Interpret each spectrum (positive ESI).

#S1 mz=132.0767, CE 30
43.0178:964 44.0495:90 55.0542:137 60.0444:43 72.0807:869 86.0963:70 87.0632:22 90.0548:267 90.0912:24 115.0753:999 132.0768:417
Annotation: Ion C4H10N3O2+, likely [M+H]+ of C4H9N3O2; structure open.

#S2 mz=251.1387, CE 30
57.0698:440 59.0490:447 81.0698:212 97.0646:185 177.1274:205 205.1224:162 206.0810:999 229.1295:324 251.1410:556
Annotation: Neutral losses: C2H7N to 206.0810. Ranked ion formulas (unconfirmed): C13H19N2O3+ (score 0.89, explains 88%). Top candidate: [M+H]+ of C13H18N2O3. Under C13H19N2O3+: assigned ions: 206.0810 C11H12NO3+, 177.1274 C12H17O+, 97.0646 C6H9O+, 81.0698 C6H9+, 59.0490 C3H7O+, 57.0698 C4H9+. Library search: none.

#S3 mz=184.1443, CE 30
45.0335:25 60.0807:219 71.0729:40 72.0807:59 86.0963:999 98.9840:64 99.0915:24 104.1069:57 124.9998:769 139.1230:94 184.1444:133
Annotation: Best ion formula, uncertain: C9H18N3O+.
Assigned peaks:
  184.1444 = C9H18N3O+ (precursor)
  139.1230 = C8H15N2+ loss of CH3NO
  104.1069 = C5H14NO+ loss of C4H4N2
  86.0963 = C5H12N+ loss of C4H6N2O
  72.0807 = C4H10N+ loss of C5H8N2O
  60.0807 = C3H10N+ loss of C6H8N2O

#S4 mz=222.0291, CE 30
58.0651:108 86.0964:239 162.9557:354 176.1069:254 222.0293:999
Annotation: Best ion formula, uncertain: C5H14KNO4P+. This spectrum alone may not be enough to confirm it.
Chance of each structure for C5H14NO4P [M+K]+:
  Phosphocholine, C[N+](C)(C)CCOP(=O)([O-])O: 20%
  not listed: 80%
Assigned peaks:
  222.0293 = C5H14KNO4P+ (precursor)
  162.9557 = C2H5KO4P+ loss of C3H9N
  86.0964 = C5H12N+ loss of H2KO4P
  58.0651 = C3H8N+ loss of C2H6KO4P

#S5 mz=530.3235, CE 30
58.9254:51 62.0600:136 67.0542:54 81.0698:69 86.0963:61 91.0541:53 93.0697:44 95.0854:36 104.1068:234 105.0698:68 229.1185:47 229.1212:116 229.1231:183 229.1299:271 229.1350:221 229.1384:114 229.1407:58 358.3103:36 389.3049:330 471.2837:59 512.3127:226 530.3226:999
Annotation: A weak lead: LPE 22:4, C27H48NO7P, [M+H]+.
Assigned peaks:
  530.3226 = C27H49NO7P+ (precursor)
  512.3127 = C27H47NO6P+ loss of H2O
  389.3049 = C25H41O3+ loss of C2H8NO4P
  358.3103 = C24H40NO+ loss of C3H9O6P
  105.0698 = C8H9+
  104.1068 = C5H14NO+
  95.0854 = C7H11+
  93.0697 = C7H9+
  91.0541 = C7H7+
  86.0963 = C5H12N+
  81.0698 = C6H9+
  67.0542 = C5H7+
  62.0600 = C2H8NO+

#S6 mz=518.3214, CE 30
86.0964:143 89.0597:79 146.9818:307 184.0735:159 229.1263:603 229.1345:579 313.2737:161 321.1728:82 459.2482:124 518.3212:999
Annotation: Best ion formula, uncertain: C24H50NNaO7P+. Likely class: Glycerophospholipids.
Assigned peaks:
  518.3212 = C24H50NNaO7P+ (precursor)
  459.2482 = C21H41NaO7P+ loss of C3H9N
  313.2737 = C19H37O3+
  146.9818 = C2H5NaO4P+
  86.0964 = C5H12N+

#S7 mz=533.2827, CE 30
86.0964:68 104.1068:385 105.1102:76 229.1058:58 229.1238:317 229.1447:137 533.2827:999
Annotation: Fragments with one fitting formula: 104.1068 C5H14NO+, 86.0964 C5H12N+. Possible markers: 104.1068 (choline), 86.0964 (leucine or isoleucine immonium). Formula: undetermined. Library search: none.

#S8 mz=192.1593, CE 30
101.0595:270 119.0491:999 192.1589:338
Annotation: The ion is C9H22NO3+. This scan alone may not settle the call.

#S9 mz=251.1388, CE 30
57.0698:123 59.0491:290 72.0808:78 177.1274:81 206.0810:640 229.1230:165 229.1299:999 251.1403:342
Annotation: Neutral losses: C2H7N to 206.0810. Fragments with one fitting formula: 72.0808 C4H10N+, 59.0491 C3H7O+, 57.0698 C4H9+. Formula: undetermined. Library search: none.

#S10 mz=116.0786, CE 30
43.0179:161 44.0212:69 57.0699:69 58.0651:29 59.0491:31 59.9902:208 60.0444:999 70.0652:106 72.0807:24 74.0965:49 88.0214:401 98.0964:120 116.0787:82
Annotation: Formula: undetermined. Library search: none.

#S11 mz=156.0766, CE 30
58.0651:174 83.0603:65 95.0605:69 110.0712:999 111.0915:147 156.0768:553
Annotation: Likely histidine, NC(Cc1c[nH]cn1)C(=O)O (C6H9N3O2, [M+H]+). Likely class: Carboxylic acids and derivatives.
Chance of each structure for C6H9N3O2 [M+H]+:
  histidine, NC(Cc1c[nH]cn1)C(=O)O: 89%
  not listed: 11%
Assigned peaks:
  156.0768 = C6H10N3O2+ (precursor)
  110.0712 = C5H8N3+ histidine immonium
  95.0605 = C5H7N2+ loss of CH3NO2
  83.0603 = C4H7N2+ loss of C2H3NO2
  58.0651 = C3H8N+ loss of C3H2N2O2

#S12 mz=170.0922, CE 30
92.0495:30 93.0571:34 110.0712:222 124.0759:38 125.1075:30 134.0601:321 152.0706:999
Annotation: Best ion formula, uncertain: C7H12N3O2+. This spectrum alone may not be enough to confirm it. Much of the strong signal is not assigned to this ion.

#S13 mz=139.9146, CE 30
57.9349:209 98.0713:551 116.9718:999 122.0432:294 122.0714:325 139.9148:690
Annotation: Formula: undetermined. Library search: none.

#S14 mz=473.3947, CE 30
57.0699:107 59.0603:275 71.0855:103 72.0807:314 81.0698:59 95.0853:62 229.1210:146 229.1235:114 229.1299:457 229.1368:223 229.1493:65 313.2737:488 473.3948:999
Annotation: Fragments with one fitting formula: 95.0853 C7H11+, 81.0698 C6H9+, 72.0807 C4H10N+, 71.0855 C5H11+, 59.0603 C2H7N2+, 57.0699 C4H9+. Formula: undetermined. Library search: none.

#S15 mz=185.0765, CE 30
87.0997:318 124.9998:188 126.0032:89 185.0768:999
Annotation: The ion is C5H15NO4P+. The selected precursor is its M+1 isotope peak.

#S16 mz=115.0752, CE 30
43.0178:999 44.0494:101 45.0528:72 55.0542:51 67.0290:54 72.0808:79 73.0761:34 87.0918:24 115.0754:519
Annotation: Fragments with one fitting formula: 55.0542 C4H7+, 44.0494 C2H6N+, 43.0178 C2H3O+. Formula: undetermined. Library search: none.

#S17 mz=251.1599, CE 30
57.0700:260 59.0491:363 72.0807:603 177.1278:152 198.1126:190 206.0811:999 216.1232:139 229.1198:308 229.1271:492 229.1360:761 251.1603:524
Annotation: The ion is C10H23N2O5+. This scan alone may not settle the call.

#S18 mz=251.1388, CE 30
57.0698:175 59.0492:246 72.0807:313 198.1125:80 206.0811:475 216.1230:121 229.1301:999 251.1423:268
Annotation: Neutral losses: C2H7N to 206.0811. Fragments with one fitting formula: 72.0807 C4H10N+, 59.0492 C3H7O+, 57.0698 C4H9+. Formula: undetermined. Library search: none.

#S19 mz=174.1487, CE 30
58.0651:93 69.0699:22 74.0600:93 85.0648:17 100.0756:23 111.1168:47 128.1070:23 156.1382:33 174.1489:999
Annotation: Tentatively CC1(C)CC(O)CC(C)(C)N1O (C9H19NO2, [M+H]+).
Chance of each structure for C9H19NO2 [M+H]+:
  CC1(C)CC(O)CC(C)(C)N1O: 52%
  not listed: 48%
Assigned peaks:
  174.1489 = C9H20NO2+ (precursor)
  156.1382 = C9H18NO+ loss of H2O
  128.1070 = C7H14NO+ loss of C2H6O
  111.1168 = C8H15+ loss of CH5NO2
  100.0756 = C5H10NO+ loss of C4H10O
  85.0648 = C5H9O+ loss of C4H11NO
  74.0600 = C3H8NO+ loss of C6H12O
  69.0699 = C5H9+ loss of C4H11NO2
  58.0651 = C3H8N+ loss of C6H12O2

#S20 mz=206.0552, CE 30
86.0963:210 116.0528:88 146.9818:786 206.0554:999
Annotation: Likely Phosphocholine, C[N+](C)(C)CCOP(=O)([O-])O (C5H14NO4P, [M+Na]+). Likely class: Organic phosphoric acids and derivatives.
Chance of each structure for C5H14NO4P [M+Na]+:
  Phosphocholine, C[N+](C)(C)CCOP(=O)([O-])O: 89%
  not listed: 11%
Assigned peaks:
  206.0554 = C5H14NNaO4P+ (precursor)
  146.9818 = C2H5NaO4P+ loss of C3H9N
  86.0963 = C5H12N+ loss of H2NaO4P

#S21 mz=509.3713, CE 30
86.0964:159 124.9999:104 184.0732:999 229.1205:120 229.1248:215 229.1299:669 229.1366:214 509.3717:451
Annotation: A weak lead: SM 20:0;O2, C25H53N2O6P, [M+H]+.
Assigned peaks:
  509.3717 = C25H54N2O6P+ (precursor)
  184.0732 = C5H15NO4P+
  124.9999 = C2H6O4P+
  86.0964 = C5H12N+

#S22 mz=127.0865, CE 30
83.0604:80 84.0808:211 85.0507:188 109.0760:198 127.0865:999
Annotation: Ion C6H11N2O+, likely [M+H]+ of C6H10N2O; structure open.
Chance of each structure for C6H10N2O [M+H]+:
  2-(4-methylpyrazol-1-yl)ethanol, Cc1cnn(CCO)c1: 4%
  1-(1H-imidazol-5-yl)propan-2-ol, CC(O)Cc1cnc[nH]1: 4%
  2-(5-methylpyrazol-1-yl)ethanol, Cc1ccnn1CCO: 4%
  not listed: 88%
Assigned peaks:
  127.0865 = C6H11N2O+ (precursor)
  109.0760 = C6H9N2+ loss of H2O
  84.0808 = C5H10N+ loss of HNCO
  83.0604 = C4H7N2+ loss of C2H4O
